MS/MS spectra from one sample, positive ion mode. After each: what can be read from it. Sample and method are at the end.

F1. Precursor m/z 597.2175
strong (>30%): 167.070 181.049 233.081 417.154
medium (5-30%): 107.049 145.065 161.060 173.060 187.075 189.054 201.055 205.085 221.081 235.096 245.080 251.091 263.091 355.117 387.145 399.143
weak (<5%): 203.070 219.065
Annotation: Tentatively COc1cc(C(=O)C2COC(c3cc(OC)c(OC4OC(CO)C(O)C(O)C4O)c(OC)c3)C2CO)cc(OC)c1O or a related isomer (C28H36O14, [M+H]+). Class: Lignan glycosides. (p = 0.51). Eluted at 178 s.
Peak assignments: m/z 107.049 C7H7O+; m/z 145.065 C10H9O+; m/z 161.060 C10H9O2+; m/z 167.070 C9H11O3+; m/z 173.060 C11H9O2+; m/z 181.049 C9H9O4+; m/z 187.075 C12H11O2+; m/z 189.054 C11H9O3+; m/z 201.055 C12H9O3+; m/z 203.070 C12H11O3+; m/z 205.085 C12H13O3+; m/z 219.065 C12H11O4+; m/z 221.081 C12H13O4+; m/z 233.081 C13H13O4+; m/z 235.096 C13H15O4+; m/z 245.080 C14H13O4+; m/z 251.091 C13H15O5+; m/z 263.091 C14H15O5+; m/z 355.117 C20H19O6+; m/z 387.145 C21H23O7+; m/z 399.143 C22H23O7+; m/z 417.154 C22H25O8+

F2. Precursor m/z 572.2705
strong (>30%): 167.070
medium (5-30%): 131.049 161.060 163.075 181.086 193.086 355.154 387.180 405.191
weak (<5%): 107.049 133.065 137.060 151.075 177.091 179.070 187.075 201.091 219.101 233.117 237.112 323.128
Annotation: Tentatively Ssioriside, COc1cc(CC(CO)C(COC2OCC(O)C(O)C2O)Cc2cc(OC)c(O)c(OC)c2)cc(OC)c1O or a related isomer (C27H38O12, [M+NH4]+). Class: Lignan glycosides. (p = 0.69). Eluted at 180 s.
Candidates for C27H38O12 [M+NH4]+, with the chance of each: Ssioriside, COc1cc(CC(CO)C(COC2OCC(O)C(O)C2O)Cc2cc(OC)c(O)c(OC)c2)cc(OC)c1O (0.69); none of these (0.31)
Peak assignments: m/z 131.049 C9H7O+; m/z 151.075 C9H11O2+; m/z 161.060 C10H9O2+; m/z 163.075 C10H11O2+; m/z 167.070 C9H11O3+; m/z 181.086 C10H13O3+; m/z 193.086 C11H13O3+; m/z 233.117 C14H17O3+; m/z 405.191 C22H29O7+

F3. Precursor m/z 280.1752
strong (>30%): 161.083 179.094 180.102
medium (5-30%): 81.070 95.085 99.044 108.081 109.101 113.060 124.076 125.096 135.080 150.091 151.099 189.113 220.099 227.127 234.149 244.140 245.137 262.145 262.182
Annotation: Ion formula probably C12H26NO6+. (p = 0.84). Eluted at 181 s.
Peak assignments: m/z 81.070 C6H9+; m/z 95.085 C7H11+; m/z 99.044 C5H7O2+; m/z 109.101 C8H13+; m/z 113.060 C6H9O2+; m/z 150.091 C9H12NO+; m/z 151.099 C9H13NO+•; m/z 161.083 C10H11NO+•; m/z 179.094 C10H13NO2+•; m/z 180.102 C10H14NO2+; m/z 189.113 C9H17O4+; m/z 227.127 C12H19O4+; m/z 245.137 C12H21O5+

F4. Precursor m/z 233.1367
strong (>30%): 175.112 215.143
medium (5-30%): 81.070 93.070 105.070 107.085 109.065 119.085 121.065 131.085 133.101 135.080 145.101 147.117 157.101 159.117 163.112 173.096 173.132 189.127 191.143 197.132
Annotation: Small ions: 173.132 C13H17+, 159.117 C12H15+, 157.101 C12H13+, 147.117 C11H15+, 145.101 C11H13+, 131.085 C10H11+, 119.085 C9H11+, 107.085 C8H11+, 105.070 C8H9+, 93.070 C7H9+, 81.070 C6H9+. Formula: undetermined. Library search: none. Eluted at 183 s.

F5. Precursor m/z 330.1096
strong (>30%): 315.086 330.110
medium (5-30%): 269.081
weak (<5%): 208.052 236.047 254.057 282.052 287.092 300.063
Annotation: Reads as metal adduct ion. (p = 0.59). Eluted at 184 s.

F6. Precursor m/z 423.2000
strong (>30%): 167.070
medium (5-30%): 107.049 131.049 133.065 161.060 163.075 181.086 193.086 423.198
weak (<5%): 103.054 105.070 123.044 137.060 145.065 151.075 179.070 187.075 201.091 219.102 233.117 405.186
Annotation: [M+H]+ of C22H30O8; best candidate, uncertain: 5,5'-Dimethoxysecoisolariciresinol, COc1cc(CC(CO)C(CO)Cc2cc(OC)c(O)c(OC)c2)cc(OC)c1O. Class: Dibenzylbutane lignans. (p = 0.56). Eluted at 186 s.
Candidates for C22H30O8 [M+H]+, with the chance of each: 5,5'-Dimethoxysecoisolariciresinol, COc1cc(CC(CO)C(CO)Cc2cc(OC)c(O)c(OC)c2)cc(OC)c1O (0.56); COc1cc(CC(O)C(O)CC(O)CCc2cc(OC)c(O)c(OC)c2)ccc1O (0.04); none of these (0.40)
Peak assignments: m/z 107.049 C7H7O+; m/z 131.049 C9H7O+; m/z 133.065 C9H9O+; m/z 161.060 C10H9O2+; m/z 163.075 C10H11O2+; m/z 167.070 C9H11O3+; m/z 181.086 C10H13O3+; m/z 193.086 C11H13O3+; m/z 423.198 C22H31O8+ (precursor)

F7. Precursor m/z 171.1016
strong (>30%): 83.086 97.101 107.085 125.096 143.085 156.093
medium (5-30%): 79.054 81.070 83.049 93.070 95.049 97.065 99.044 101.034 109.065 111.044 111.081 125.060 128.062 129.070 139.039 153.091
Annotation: C9H15O3+; most likely C9H14O3 as [M+H]+. No structure assigned. (p = 0.76). Eluted at 186 s.
Peak assignments: m/z 79.054 C6H7+; m/z 81.070 C6H9+; m/z 83.049 C5H7O+; m/z 83.086 C6H11+; m/z 93.070 C7H9+; m/z 95.049 C6H7O+; m/z 97.065 C6H9O+; m/z 97.101 C7H13+; m/z 99.044 C5H7O2+; m/z 107.085 C8H11+; m/z 109.065 C7H9O+; m/z 111.044 C6H7O2+; m/z 111.081 C7H11O+; m/z 125.060 C7H9O2+; m/z 153.091 C9H13O2+

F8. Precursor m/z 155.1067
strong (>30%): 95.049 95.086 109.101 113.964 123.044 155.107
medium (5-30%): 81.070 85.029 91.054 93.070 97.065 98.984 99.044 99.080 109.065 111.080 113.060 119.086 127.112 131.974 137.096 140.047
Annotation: C9H15O2+; most likely C9H14O2 as [M+H]+. No structure assigned. (p = 0.84). Eluted at 187 s.
Peak assignments: m/z 81.070 C6H9+; m/z 85.029 C4H5O2+; m/z 91.054 C7H7+; m/z 93.070 C7H9+; m/z 95.049 C6H7O+; m/z 95.086 C7H11+; m/z 97.065 C6H9O+; m/z 99.044 C5H7O2+; m/z 99.080 C6H11O+; m/z 109.065 C7H9O+; m/z 109.101 C8H13+; m/z 111.080 C7H11O+; m/z 113.060 C6H9O2+; m/z 119.086 C9H11+; m/z 127.112 C8H15O+; m/z 137.096 C9H13O+; m/z 155.107 C9H15O2+ (precursor)

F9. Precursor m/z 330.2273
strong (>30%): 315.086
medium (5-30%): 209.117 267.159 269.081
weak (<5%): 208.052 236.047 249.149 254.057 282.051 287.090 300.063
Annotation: The ion is C17H32NO5+. A better scan would help confirm this. Much of the strong signal is not assigned to this ion. Eluted at 187 s.

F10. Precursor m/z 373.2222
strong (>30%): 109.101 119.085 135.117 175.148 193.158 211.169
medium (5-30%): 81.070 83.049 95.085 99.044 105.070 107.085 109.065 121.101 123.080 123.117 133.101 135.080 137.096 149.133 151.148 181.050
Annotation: C19H33O7+; most likely C19H32O7 as [M+H]+. No structure assigned. Class: Fatty Acyls. (p = 0.96). Eluted at 187 s.
Candidates for C19H32O7 [M+H]+, with the chance of each: CC1=CC(=O)CC(C)(C)C1CCC(C)OC1OC(CO)C(O)C(O)C1O (0.12); none of these (0.88)
Peak assignments: m/z 81.070 C6H9+; m/z 83.049 C5H7O+; m/z 95.085 C7H11+; m/z 99.044 C5H7O2+; m/z 105.070 C8H9+; m/z 107.085 C8H11+; m/z 109.065 C7H9O+; m/z 109.101 C8H13+; m/z 119.085 C9H11+; m/z 123.117 C9H15+; m/z 135.117 C10H15+; m/z 137.096 C9H13O+; m/z 149.133 C11H17+; m/z 151.148 C11H19+; m/z 175.148 C13H19+; m/z 181.050 C9H9O4+; m/z 193.158 C13H21O+; m/z 211.169 C13H23O2+

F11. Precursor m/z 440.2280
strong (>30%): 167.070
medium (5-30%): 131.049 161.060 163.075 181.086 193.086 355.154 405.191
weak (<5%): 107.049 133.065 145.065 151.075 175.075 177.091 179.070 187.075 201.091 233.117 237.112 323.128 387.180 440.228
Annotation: [M+NH4]+ of C22H30O8; best candidate, uncertain: 5,5'-Dimethoxysecoisolariciresinol, COc1cc(CC(CO)C(CO)Cc2cc(OC)c(O)c(OC)c2)cc(OC)c1O. Class: Dibenzylbutane lignans. (p = 0.54). Eluted at 187 s.
Candidates for C22H30O8 [M+NH4]+, with the chance of each: 5,5'-Dimethoxysecoisolariciresinol, COc1cc(CC(CO)C(CO)Cc2cc(OC)c(O)c(OC)c2)cc(OC)c1O (0.54); none of these (0.46)
Peak assignments: m/z 107.049 C7H7O+; m/z 131.049 C9H7O+; m/z 161.060 C10H9O2+; m/z 163.075 C10H11O2+; m/z 167.070 C9H11O3+; m/z 181.086 C10H13O3+; m/z 193.086 C11H13O3+; m/z 233.117 C14H17O3+; m/z 355.154 C21H23O5+; m/z 405.191 C22H29O7+; m/z 440.228 C22H34NO8+ (precursor)

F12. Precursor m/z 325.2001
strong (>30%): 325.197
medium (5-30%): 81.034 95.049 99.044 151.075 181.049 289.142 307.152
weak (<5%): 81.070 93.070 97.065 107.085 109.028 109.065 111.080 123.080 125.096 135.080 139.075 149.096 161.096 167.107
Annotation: Formula candidates: C18H29O5+ (score 0.84, explains 89%). Under C18H29O5+: fragments: 181.049 C9H9O4+, 167.107 C10H15O2+, 161.096 C11H13O+, 151.075 C9H11O2+, 149.096 C10H13O+, 139.075 C8H11O2+, 111.080 C7H11O+, 109.065 C7H9O+, 109.028 C6H5O2+, 107.085 C8H11+, 99.044 C5H7O2+, 97.065 C6H9O+, 95.049 C6H7O+, 93.070 C7H9+, 81.070 C6H9+, 81.034 C5H5O+. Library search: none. Eluted at 189 s.

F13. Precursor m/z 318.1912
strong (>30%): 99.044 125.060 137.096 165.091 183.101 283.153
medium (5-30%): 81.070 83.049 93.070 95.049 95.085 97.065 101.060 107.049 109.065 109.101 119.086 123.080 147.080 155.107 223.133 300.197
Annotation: C15H28NO6+; most likely C15H24O6 as [M+NH4]+. No structure assigned. (p = 0.89). Eluted at 190 s.
Peak assignments: m/z 81.070 C6H9+; m/z 83.049 C5H7O+; m/z 93.070 C7H9+; m/z 95.049 C6H7O+; m/z 95.085 C7H11+; m/z 97.065 C6H9O+; m/z 99.044 C5H7O2+; m/z 101.060 C5H9O2+; m/z 107.049 C7H7O+; m/z 109.065 C7H9O+; m/z 109.101 C8H13+; m/z 119.086 C9H11+; m/z 125.060 C7H9O2+; m/z 137.096 C9H13O+; m/z 147.080 C10H11O+; m/z 155.107 C9H15O2+; m/z 165.091 C10H13O2+; m/z 183.101 C10H15O3+; m/z 223.133 C13H19O3+; m/z 283.153 C15H23O5+

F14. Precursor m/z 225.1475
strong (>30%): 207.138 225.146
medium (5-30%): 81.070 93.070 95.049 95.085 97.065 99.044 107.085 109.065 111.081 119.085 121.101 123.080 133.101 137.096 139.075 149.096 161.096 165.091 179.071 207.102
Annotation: Neutral losses: H2O to 207.138. Formula candidates: C13H21O3+ (score 0.90, explains 95%). Under C13H21O3+: fragment formulas: 207.138 C13H19O2+, 165.091 C10H13O2+, 161.096 C11H13O+, 149.096 C10H13O+, 139.075 C8H11O2+, 137.096 C9H13O+, 119.085 C9H11+, 111.081 C7H11O+, 109.065 C7H9O+, 107.085 C8H11+, 99.044 C5H7O2+, 97.065 C6H9O+, 95.085 C7H11+, 95.049 C6H7O+, 93.070 C7H9+, 81.070 C6H9+. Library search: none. Eluted at 191 s.

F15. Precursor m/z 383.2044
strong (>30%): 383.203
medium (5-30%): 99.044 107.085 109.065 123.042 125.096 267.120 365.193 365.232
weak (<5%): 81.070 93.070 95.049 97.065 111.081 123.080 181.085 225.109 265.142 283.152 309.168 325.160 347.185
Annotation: C18H32NaO7+; most likely C18H32O7 as [M+Na]+. No structure assigned. A better scan would help confirm this. (p = 0.75). Eluted at 192 s.
Peak assignments: m/z 81.070 C6H9+; m/z 93.070 C7H9+; m/z 95.049 C6H7O+; m/z 97.065 C6H9O+; m/z 99.044 C5H7O2+; m/z 107.085 C8H11+; m/z 109.065 C7H9O+; m/z 111.081 C7H11O+; m/z 123.042 C5H8NaO2+; m/z 181.085 C10H13O3+; m/z 225.109 C10H18NaO4+; m/z 265.142 C13H22NaO4+; m/z 267.120 C12H20NaO5+; m/z 283.152 C13H24NaO5+; m/z 309.168 C15H26NaO5+; m/z 365.193 C18H30NaO6+; m/z 383.203 C18H32NaO7+ (precursor)

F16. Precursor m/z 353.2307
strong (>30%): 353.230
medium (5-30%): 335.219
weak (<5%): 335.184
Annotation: Ion formula probably C18H34NaO5+. A better scan would help confirm this. (p = 0.87). Eluted at 193 s.
Peak assignments: m/z 335.219 C18H32NaO4+; m/z 353.230 C18H34NaO5+ (precursor)

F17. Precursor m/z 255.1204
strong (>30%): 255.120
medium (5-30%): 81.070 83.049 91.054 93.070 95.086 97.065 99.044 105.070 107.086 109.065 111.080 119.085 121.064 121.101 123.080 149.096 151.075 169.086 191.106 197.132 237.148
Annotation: Ion formula probably C11H20NaO5+. Another ion of the same compound would help confirm this. (p = 0.55). Eluted at 194 s.
Peak assignments: m/z 81.070 C6H9+; m/z 83.049 C5H7O+; m/z 91.054 C7H7+; m/z 93.070 C7H9+; m/z 95.086 C7H11+; m/z 97.065 C6H9O+; m/z 99.044 C5H7O2+; m/z 105.070 C8H9+; m/z 107.086 C8H11+; m/z 109.065 C7H9O+; m/z 111.080 C7H11O+; m/z 119.085 C9H11+; m/z 121.064 C8H9O+; m/z 149.096 C10H13O+; m/z 151.075 C9H11O2+; m/z 169.086 C9H13O3+; m/z 255.120 C11H20NaO5+ (precursor)

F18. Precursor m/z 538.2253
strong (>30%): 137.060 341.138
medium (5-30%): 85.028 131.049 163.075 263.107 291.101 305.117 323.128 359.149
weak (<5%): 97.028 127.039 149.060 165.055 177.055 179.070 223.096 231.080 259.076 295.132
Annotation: Tentatively Matairesinoside, COc1cc(CC2COC(=O)C2Cc2ccc(OC3OC(CO)C(O)C(O)C3O)c(OC)c2)ccc1O or a related isomer (C26H32O11, [M+NH4]+). Class: Lignan glycosides. (p = 0.52). Eluted at 194 s.
Candidates for C26H32O11 [M+NH4]+, with the chance of each: Matairesinoside, COc1cc(CC2COC(=O)C2Cc2ccc(OC3OC(CO)C(O)C(O)C3O)c(OC)c2)ccc1O (0.52); Styraxlignolide d, COc1cc(CC2C(=O)OCC2Cc2ccc(OC3OC(CO)C(O)C(O)C3O)c(OC)c2)ccc1O (0.08); none of these (0.40)
Peak assignments: m/z 85.028 C4H5O2+; m/z 131.049 C9H7O+; m/z 137.060 C8H9O2+; m/z 163.075 C10H11O2+; m/z 263.107 C18H15O2+; m/z 291.101 C19H15O3+; m/z 341.138 C20H21O5+; m/z 359.149 C20H23O6+

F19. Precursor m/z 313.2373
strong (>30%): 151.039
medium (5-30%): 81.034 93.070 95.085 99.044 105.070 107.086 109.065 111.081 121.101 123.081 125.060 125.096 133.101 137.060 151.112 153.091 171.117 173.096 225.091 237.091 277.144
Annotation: C18H33O4+; most likely C18H32O4 as [M+H]+. No structure assigned. Eluted at 195 s.

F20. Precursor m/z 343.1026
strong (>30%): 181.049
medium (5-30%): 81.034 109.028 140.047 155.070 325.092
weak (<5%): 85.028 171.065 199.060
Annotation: Tentatively COc1cc(C(=O)OCC2OC(O)C(O)C(O)C2O)cc(OC)c1O or a related isomer (C15H20O10, [M+H-H2O]+). Class: Tannins. (p = 0.59). Eluted at 195 s.
Candidates for C15H20O10 [M+H-H2O]+, with the chance of each: COc1cc(C(=O)OCC2OC(O)C(O)C(O)C2O)cc(OC)c1O (0.59); Benzoic acid + 1O, 2MeO, O-Hex, COc1cc(C(=O)OC2OC(CO)C(O)C(O)C2O)cc(OC)c1O (0.05); none of these (0.36)
Peak assignments: m/z 81.034 C5H5O+; m/z 85.028 C4H5O2+; m/z 109.028 C6H5O2+; m/z 155.070 C8H11O3+; m/z 181.049 C9H9O4+; m/z 325.092 C15H17O8+

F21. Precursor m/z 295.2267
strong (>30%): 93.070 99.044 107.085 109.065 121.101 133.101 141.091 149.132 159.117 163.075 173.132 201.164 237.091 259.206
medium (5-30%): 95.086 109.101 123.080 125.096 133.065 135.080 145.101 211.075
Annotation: C18H31O3+; most likely C18H30O3 as [M+H]+. No structure assigned. (p = 0.89). Eluted at 195 s.
Peak assignments: m/z 93.070 C7H9+; m/z 95.086 C7H11+; m/z 99.044 C5H7O2+; m/z 107.085 C8H11+; m/z 109.065 C7H9O+; m/z 109.101 C8H13+; m/z 133.065 C9H9O+; m/z 141.091 C8H13O2+; m/z 145.101 C11H13+; m/z 149.132 C11H17+; m/z 159.117 C12H15+; m/z 201.164 C15H21+; m/z 259.206 C18H27O+

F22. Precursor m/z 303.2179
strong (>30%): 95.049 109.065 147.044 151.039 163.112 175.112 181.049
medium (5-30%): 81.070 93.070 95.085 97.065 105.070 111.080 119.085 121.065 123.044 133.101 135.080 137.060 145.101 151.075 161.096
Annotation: Ion formula probably C16H31O5+. A better scan would help confirm this. (p = 0.56). Eluted at 195 s.
Peak assignments: m/z 81.070 C6H9+; m/z 93.070 C7H9+; m/z 95.049 C6H7O+; m/z 95.085 C7H11+; m/z 97.065 C6H9O+; m/z 105.070 C8H9+; m/z 109.065 C7H9O+; m/z 111.080 C7H11O+; m/z 119.085 C9H11+; m/z 121.065 C8H9O+; m/z 123.044 C7H7O2+; m/z 137.060 C8H9O2+; m/z 145.101 C11H13+; m/z 151.075 C9H11O2+; m/z 161.096 C11H13O+; m/z 163.112 C11H15O+

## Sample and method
Species named by the depositors: Homo sapiens
Mass spectrometer: Q Exactive
Sample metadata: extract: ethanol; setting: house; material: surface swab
Study: Homechem LCMS data
